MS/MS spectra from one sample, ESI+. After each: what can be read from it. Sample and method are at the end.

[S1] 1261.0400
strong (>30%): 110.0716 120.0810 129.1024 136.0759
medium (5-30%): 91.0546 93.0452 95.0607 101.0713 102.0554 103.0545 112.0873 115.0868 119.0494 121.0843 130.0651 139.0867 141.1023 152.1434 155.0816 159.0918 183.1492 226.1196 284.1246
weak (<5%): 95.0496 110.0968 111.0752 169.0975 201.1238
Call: Small ions: 159.0918 C10H11N2+, 152.1434 C10H18N+, 136.0759 C8H10NO+, 130.0651 C9H8N+, 120.0810 C8H10N+, 115.0868 C5H11N2O+, 112.0873 C5H10N3+, 110.0716 C5H8N3+, 103.0545 C8H7+, 102.0554 C4H8NO2+, 101.0713 C4H9N2O+, 95.0607 C5H7N2+, 93.0452 C5H5N2+, 91.0546 C7H7+. No formula scored well. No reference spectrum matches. Eluted at 358 s.

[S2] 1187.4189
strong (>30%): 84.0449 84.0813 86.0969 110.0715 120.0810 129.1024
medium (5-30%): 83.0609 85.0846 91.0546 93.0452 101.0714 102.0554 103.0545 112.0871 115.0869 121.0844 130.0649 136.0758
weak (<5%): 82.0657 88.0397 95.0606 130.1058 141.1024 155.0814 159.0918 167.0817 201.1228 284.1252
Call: Small ions: 130.0649 C9H8N+, 120.0810 C8H10N+, 115.0869 C5H11N2O+, 112.0871 C5H10N3+, 110.0715 C5H8N3+, 103.0545 C8H7+, 102.0554 C4H8NO2+, 101.0714 C4H9N2O+, 93.0452 C5H5N2+, 91.0546 C7H7+, 86.0969 C5H12N+, 84.0813 C5H10N+, 84.0449 C4H6NO+, 83.0609 C4H7N2+. No formula scored well. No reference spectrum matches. Eluted at 359 s.

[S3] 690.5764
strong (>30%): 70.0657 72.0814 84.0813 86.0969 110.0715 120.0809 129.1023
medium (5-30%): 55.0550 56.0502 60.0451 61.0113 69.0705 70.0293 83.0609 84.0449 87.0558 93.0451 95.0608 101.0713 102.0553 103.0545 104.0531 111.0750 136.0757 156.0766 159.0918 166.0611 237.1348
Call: Small ions: 159.0918 C10H11N2+, 156.0766 C6H10N3O2+, 120.0809 C8H10N+, 110.0715 C5H8N3+, 103.0545 C8H7+, 102.0553 C4H8NO2+, 101.0713 C4H9N2O+, 95.0608 C5H7N2+, 93.0451 C5H5N2+, 87.0558 C3H7N2O+, 86.0969 C5H12N+, 84.0813 C5H10N+, 84.0449 C4H6NO+, 83.0609 C4H7N2+, 72.0814 C4H10N+, 70.0657 C4H8N+, 70.0293 C3H4NO+, 69.0705 C5H9+, 60.0451 C2H6NO+, 56.0502 C3H6N+, 55.0550 C4H7+. Candidate ion formulas, none certain: C41H76N3O5+, score 0.11. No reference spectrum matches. Eluted at 360 s.

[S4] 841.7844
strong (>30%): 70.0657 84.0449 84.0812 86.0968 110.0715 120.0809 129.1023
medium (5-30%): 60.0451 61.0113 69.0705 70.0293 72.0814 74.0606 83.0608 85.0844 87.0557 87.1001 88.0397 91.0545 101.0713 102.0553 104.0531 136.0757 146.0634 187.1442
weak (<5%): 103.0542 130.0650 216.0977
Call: Small ions: 120.0809 C8H10N+, 110.0715 C5H8N3+, 102.0553 C4H8NO2+, 101.0713 C4H9N2O+, 91.0545 C7H7+, 88.0397 C3H6NO2+, 87.0557 C3H7N2O+, 86.0968 C5H12N+, 84.0812 C5H10N+, 84.0449 C4H6NO+, 83.0608 C4H7N2+, 74.0606 C3H8NO+, 72.0814 C4H10N+, 70.0657 C4H8N+, 70.0293 C3H4NO+, 69.0705 C5H9+, 60.0451 C2H6NO+. No formula scored well. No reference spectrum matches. Eluted at 362 s.

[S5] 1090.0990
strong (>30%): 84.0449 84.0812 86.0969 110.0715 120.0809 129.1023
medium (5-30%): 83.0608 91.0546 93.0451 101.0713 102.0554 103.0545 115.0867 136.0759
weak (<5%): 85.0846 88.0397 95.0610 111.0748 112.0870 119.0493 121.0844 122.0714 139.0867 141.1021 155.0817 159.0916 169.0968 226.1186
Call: Small ions: 136.0759 C8H10NO+, 120.0809 C8H10N+, 115.0867 C5H11N2O+, 110.0715 C5H8N3+, 103.0545 C8H7+, 102.0554 C4H8NO2+, 101.0713 C4H9N2O+, 93.0451 C5H5N2+, 91.0546 C7H7+, 86.0969 C5H12N+, 84.0812 C5H10N+, 84.0449 C4H6NO+, 83.0608 C4H7N2+. No formula scored well. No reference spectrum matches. Eluted at 362 s.

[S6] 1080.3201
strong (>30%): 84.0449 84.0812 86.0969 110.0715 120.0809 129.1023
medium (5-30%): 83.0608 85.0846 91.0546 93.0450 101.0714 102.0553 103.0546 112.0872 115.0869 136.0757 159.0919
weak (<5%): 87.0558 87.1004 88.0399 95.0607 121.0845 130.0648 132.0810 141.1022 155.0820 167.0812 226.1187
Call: Small ions: 159.0919 C10H11N2+, 120.0809 C8H10N+, 115.0869 C5H11N2O+, 112.0872 C5H10N3+, 110.0715 C5H8N3+, 103.0546 C8H7+, 102.0553 C4H8NO2+, 101.0714 C4H9N2O+, 93.0450 C5H5N2+, 91.0546 C7H7+, 86.0969 C5H12N+, 84.0812 C5H10N+, 84.0449 C4H6NO+, 83.0608 C4H7N2+. No formula scored well. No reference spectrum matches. Eluted at 362 s.

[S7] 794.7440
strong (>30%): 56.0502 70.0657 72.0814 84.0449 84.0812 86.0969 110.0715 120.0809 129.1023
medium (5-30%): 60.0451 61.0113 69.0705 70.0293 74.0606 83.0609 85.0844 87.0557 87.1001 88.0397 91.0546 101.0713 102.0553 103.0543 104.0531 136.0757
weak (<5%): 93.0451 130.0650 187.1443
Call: Small ions: 120.0809 C8H10N+, 110.0715 C5H8N3+, 103.0543 C8H7+, 102.0553 C4H8NO2+, 101.0713 C4H9N2O+, 91.0546 C7H7+, 88.0397 C3H6NO2+, 87.0557 C3H7N2O+, 86.0969 C5H12N+, 84.0812 C5H10N+, 84.0449 C4H6NO+, 83.0609 C4H7N2+, 74.0606 C3H8NO+, 72.0814 C4H10N+, 70.0657 C4H8N+, 70.0293 C3H4NO+, 69.0705 C5H9+, 60.0451 C2H6NO+, 56.0502 C3H6N+. No formula scored well. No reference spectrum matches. Eluted at 363 s.

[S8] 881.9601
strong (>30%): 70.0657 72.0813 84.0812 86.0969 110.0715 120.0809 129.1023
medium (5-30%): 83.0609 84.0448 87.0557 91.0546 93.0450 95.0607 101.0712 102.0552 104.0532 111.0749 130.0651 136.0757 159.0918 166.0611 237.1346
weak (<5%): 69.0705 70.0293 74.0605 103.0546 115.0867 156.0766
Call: Small ions: 159.0918 C10H11N2+, 130.0651 C9H8N+, 120.0809 C8H10N+, 110.0715 C5H8N3+, 102.0552 C4H8NO2+, 101.0712 C4H9N2O+, 95.0607 C5H7N2+, 93.0450 C5H5N2+, 91.0546 C7H7+, 87.0557 C3H7N2O+, 86.0969 C5H12N+, 84.0812 C5H10N+, 84.0448 C4H6NO+, 83.0609 C4H7N2+, 72.0813 C4H10N+, 70.0657 C4H8N+. No formula scored well. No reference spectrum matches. Eluted at 363 s.

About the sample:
Organism: Golden Syrian hamster
Mass spectrometer: Q Exactive Plus
Material: liver
Treatment: antibiotics
Method: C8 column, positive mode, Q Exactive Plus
Health: uninfected
Data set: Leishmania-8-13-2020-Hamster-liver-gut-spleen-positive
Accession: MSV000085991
